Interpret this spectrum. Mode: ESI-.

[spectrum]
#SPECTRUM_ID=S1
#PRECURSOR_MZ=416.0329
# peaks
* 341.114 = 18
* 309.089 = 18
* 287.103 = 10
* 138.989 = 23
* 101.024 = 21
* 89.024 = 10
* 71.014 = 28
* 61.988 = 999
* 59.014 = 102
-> Small ions: 59.014 C2H3O2-. Formula candidates: C12H18NO11S2- 0.18. Energy setting: 27.5.

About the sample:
Organism listed for the study: Allium macrostemon
Instrument: Q Exactive
Data set: Reference metabolome of Allium macrostemon, several tissues, redundant spectra removed
